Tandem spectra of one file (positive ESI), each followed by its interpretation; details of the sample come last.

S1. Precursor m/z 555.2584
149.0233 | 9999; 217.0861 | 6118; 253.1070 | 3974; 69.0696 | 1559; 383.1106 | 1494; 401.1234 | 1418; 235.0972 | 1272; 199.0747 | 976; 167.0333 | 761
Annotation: Best ion formula, uncertain: C31H39O9+. This ion alone may not settle the call. RT 18.8 min.
Annotated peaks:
69.0696 = C5H9+
149.0233 = C8H5O3+
167.0333 = C8H7O4+
199.0747 = C13H11O2+
217.0861 = C13H13O3+
235.0972 = C13H15O4+
253.1070 = C13H17O5+
401.1234 = C21H21O8+

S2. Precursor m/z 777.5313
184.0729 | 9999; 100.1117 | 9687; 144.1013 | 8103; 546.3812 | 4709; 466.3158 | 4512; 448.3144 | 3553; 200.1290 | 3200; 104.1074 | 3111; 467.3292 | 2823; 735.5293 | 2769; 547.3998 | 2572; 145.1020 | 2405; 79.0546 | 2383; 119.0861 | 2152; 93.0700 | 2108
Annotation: Small ions: 104.1074 C5H14NO+, 100.1117 C6H14N+, 93.0700 C7H9+, 79.0546 C6H7+. Possible markers: 104.1074 (choline). RT 20.0 min.

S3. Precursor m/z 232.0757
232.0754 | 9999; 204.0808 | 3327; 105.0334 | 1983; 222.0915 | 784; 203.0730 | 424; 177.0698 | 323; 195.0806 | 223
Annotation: [M+H-H2O]+ of C16H11NO2, probably 2-Cyano-3,3-diphenylacrylic acid, N#CC(C(=O)O)=C(c1ccccc1)c1ccccc1. Class: Benzene and substituted derivatives. RT 18.4 min.
Chance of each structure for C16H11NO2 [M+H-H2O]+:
2-Cyano-3,3-diphenylacrylic acid, N#CC(C(=O)O)=C(c1ccccc1)c1ccccc1 0.80
not listed 0.20
Annotated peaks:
105.0334 = C7H5O+
177.0698 = C14H9+ loss of C2HNO
203.0730 = C15H9N+•
204.0808 = C15H10N+ loss of CO
232.0754 = C16H10NO+ precursor

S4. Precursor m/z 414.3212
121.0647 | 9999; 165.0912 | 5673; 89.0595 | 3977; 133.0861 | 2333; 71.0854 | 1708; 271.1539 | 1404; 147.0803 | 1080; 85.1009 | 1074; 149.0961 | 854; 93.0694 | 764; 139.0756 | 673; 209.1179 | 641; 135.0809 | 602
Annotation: [M+NH4]+ of C23H40O5; a weak lead is nonoxynol 4, CCCCCCCCCc1ccc(OCCOCCOCCOCCO)cc1 or something close to it. RT 19.7 min.
Chance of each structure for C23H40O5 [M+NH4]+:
CCCCCCC(C)(C)c1ccc(OCCOCCOCCOCCO)cc1 0.30
nonoxynol 4, CCCCCCCCCc1ccc(OCCOCCOCCOCCO)cc1 0.15
not listed 0.55
Annotated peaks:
71.0854 = C5H11+
85.1009 = C6H13+
93.0694 = C7H9+
121.0647 = C8H9O+
135.0809 = C9H11O+
139.0756 = C8H11O2+
147.0803 = C10H11O+
149.0961 = C10H13O+
165.0912 = C10H13O2+
209.1179 = C12H17O3+
271.1539 = C14H23O5+

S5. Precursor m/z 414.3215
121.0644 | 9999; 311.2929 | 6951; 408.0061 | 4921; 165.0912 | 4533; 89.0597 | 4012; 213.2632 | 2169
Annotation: Ion C23H44NO5+, likely [M+NH4]+ of C23H40O5; structure open. RT 19.7 min.
Annotated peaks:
121.0644 = C8H9O+
165.0912 = C10H13O2+

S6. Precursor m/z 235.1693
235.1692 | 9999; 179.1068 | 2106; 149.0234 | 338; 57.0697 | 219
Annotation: [M+H]+ of C15H22O2, probably 3,5-Ditert-butyl-4-hydroxybenzaldehyde, CC(C)(C)c1cc(C=O)cc(C(C)(C)C)c1O. RT 18.7 min.
Chance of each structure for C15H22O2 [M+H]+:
3,5-Ditert-butyl-4-hydroxybenzaldehyde, CC(C)(C)c1cc(C=O)cc(C(C)(C)C)c1O 0.73
3,5-Di-tert-butylsalicylaldehyde, CC(C)(C)c1cc(C=O)c(O)c(C(C)(C)C)c1 0.19
not listed 0.08
Annotated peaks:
57.0697 = C4H9+ from *C(C)(C)C
179.1068 = C11H15O2+ from *c1cc(C=O)cc(C(C)(C)C)c1O
235.1692 = C15H23O2+ precursor

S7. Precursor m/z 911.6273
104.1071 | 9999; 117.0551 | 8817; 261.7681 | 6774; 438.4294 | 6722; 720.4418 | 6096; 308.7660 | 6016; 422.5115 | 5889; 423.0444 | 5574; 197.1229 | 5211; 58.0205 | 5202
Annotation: Best ion formula, uncertain: C45H92NaO16+. This ion alone may not settle the call. RT 19.3 min.

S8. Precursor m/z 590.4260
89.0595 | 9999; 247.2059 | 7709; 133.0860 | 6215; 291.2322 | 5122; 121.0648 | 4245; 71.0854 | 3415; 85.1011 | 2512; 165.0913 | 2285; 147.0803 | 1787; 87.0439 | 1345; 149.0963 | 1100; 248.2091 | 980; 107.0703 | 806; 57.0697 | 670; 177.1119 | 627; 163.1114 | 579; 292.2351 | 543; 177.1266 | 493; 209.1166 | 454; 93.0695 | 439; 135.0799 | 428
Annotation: [M+NH4]+ of C31H56O9; a weak lead is CCCCCCCCCc1ccc(OCCOCCOCCOCCOCCOCCOCCOCCO)cc1 or something close to it. Class: Phenol ethers. RT 19.4 min.
Chance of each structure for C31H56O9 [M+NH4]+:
CCCCCCCCCc1ccc(OCCOCCOCCOCCOCCOCCOCCOCCO)cc1 0.30
CCCCCCC(C)(C)c1ccc(OCCOCCOCCOCCOCCOCCOCCOCCO)cc1 0.20
not listed 0.50
Annotated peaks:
57.0697 = C4H9+
71.0854 = C5H11+
85.1011 = C6H13+
87.0439 = C4H7O2+
93.0695 = C7H9+
107.0703 = C4H11O3+
121.0648 = C8H9O+
135.0799 = C9H11O+
147.0803 = C10H11O+
149.0963 = C10H13O+
163.1114 = C11H15O+
165.0913 = C10H13O2+
177.1266 = C12H17O+
209.1166 = C12H17O3+
247.2059 = C17H27O+
291.2322 = C19H31O2+

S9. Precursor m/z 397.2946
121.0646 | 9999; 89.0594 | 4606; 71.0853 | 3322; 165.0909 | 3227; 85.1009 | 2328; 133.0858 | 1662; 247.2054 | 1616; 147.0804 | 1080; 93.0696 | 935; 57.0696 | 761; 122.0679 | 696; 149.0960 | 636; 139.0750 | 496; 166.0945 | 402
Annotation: [M+H]+ of C23H40O5; a weak lead is nonoxynol 4, CCCCCCCCCc1ccc(OCCOCCOCCOCCO)cc1 or something close to it. RT 19.5 min.
Chance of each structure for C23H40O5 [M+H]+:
CCCCCCC(C)(C)c1ccc(OCCOCCOCCOCCO)cc1 0.17
nonoxynol 4, CCCCCCCCCc1ccc(OCCOCCOCCOCCO)cc1 0.15
not listed 0.68
Annotated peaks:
57.0696 = C4H9+
71.0853 = C5H11+
85.1009 = C6H13+
93.0696 = C7H9+
121.0646 = C8H9O+
139.0750 = C8H11O2+
147.0804 = C10H11O+
149.0960 = C10H13O+
165.0909 = C10H13O2+
247.2054 = C17H27O+

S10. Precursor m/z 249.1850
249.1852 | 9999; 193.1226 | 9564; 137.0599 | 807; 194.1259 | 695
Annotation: [M+H]+ of C16H24O2, probably 3',5'-Bis(tert-butyl)-4'-hydroxyacetophenone, CC(=O)c1cc(C(C)(C)C)c(O)c(C(C)(C)C)c1. RT 18.5 min.
Chance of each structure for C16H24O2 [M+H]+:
3',5'-Bis(tert-butyl)-4'-hydroxyacetophenone, CC(=O)c1cc(C(C)(C)C)c(O)c(C(C)(C)C)c1 0.75
1-(3,5-ditert-butyl-2-hydroxyphenyl)ethanone, CC(=O)c1cc(C(C)(C)C)cc(C(C)(C)C)c1O 0.03
7-tert-butyl-2,2,8-trimethyl-3,4-dihydrochromen-6-ol, Cc1c2c(cc(O)c1C(C)(C)C)CCC(C)(C)O2 0.03
not listed 0.19
Annotated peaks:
137.0599 = C8H9O2+
193.1226 = C12H17O2+ from *c1cc(C(C)=O)cc(C(C)(C)C)c1O
249.1852 = C16H25O2+ precursor

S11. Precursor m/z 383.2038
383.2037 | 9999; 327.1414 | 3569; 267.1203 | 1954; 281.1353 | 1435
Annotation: [M+Na]+ of C18H32O7, probably Tributyl citrate, CCCCOC(=O)CC(O)(CC(=O)OCCCC)C(=O)OCCCC. Class: Carboxylic acids and derivatives. RT 19.2 min.
Chance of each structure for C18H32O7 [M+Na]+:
Tributyl citrate, CCCCOC(=O)CC(O)(CC(=O)OCCCC)C(=O)OCCCC 0.88
tris(2-methylpropyl) 2-hydroxypropane-1,2,3-tricarboxylate, CC(C)COC(=O)CC(O)(CC(=O)OCC(C)C)C(=O)OCC(C)C 0.06
not listed 0.06
Annotated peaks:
267.1203 = C12H20NaO5+
281.1353 = C13H22NaO5+
327.1414 = C14H24NaO7+ loss of C4H8
383.2037 = C18H32NaO7+ precursor

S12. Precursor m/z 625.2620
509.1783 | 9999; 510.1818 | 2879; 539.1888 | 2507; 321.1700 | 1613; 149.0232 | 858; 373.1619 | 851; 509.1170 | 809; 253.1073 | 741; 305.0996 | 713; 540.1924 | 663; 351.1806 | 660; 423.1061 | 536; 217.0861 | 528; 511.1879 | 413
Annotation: Ion C32H42NaO11+, likely [M+Na]+ of C32H42O11; structure open. RT 18.6 min.
Annotated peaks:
149.0232 = C8H5O3+
217.0861 = C13H13O3+
253.1073 = C13H17O5+
305.0996 = C14H18NaO6+
321.1700 = C18H25O5+
351.1806 = C19H27O6+
373.1619 = C19H26NaO6+
423.1061 = C21H20NaO8+
509.1783 = C26H30NaO9+
539.1888 = C27H32NaO10+ loss of C5H10O

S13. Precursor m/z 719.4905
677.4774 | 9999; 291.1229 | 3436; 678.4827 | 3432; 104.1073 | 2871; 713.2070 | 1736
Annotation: Best ion formula, uncertain: C36H72NaO12+. This ion alone may not settle the call. RT 19.6 min.

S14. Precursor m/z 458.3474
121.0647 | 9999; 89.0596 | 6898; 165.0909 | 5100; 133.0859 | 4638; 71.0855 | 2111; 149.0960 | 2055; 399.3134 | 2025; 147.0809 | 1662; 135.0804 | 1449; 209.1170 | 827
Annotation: [M+NH4]+ of C25H44O6; a weak lead is CCCCCCCCCc1ccc(OCCOCCOCCOCCOCCO)cc1 or something close to it. RT 19.6 min.
Chance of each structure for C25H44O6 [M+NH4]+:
CCCCCCCCCc1ccc(OCCOCCOCCOCCOCCO)cc1 0.17
CCCCCCC(C)(C)c1ccc(OCCOCCOCCOCCOCCO)cc1 0.13
not listed 0.70
Annotated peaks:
71.0855 = C5H11+
121.0647 = C8H9O+
135.0804 = C9H11O+
147.0809 = C10H11O+
149.0960 = C10H13O+
165.0909 = C10H13O2+
209.1170 = C12H17O3+

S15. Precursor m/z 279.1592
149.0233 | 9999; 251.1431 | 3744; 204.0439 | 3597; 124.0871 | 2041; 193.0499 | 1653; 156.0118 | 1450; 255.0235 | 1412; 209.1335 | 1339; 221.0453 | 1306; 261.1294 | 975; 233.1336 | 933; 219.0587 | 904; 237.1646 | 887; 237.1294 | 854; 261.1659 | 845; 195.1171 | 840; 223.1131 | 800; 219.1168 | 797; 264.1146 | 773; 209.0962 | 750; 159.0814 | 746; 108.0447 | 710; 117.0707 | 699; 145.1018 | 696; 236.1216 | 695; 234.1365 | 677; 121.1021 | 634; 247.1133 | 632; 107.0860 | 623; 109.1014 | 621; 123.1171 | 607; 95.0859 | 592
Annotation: Ion C16H23O4+, likely [M+H]+ of C16H22O4; structure open. RT 19.4 min.

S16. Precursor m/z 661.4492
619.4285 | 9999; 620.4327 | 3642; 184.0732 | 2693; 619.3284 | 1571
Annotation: Ion formula C33H66NaO11+; adduct and structure open. This ion alone may not settle the call. RT 19.0 min.

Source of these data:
Source given for the study: environmental samples
MS platform: Q Exactive
Preparation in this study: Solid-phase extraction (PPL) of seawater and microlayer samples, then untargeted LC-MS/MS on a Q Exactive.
Extract: solid-phase extraction (PPL)
Setting: seaspray mesocosm
Material: total organic matter
Dataset: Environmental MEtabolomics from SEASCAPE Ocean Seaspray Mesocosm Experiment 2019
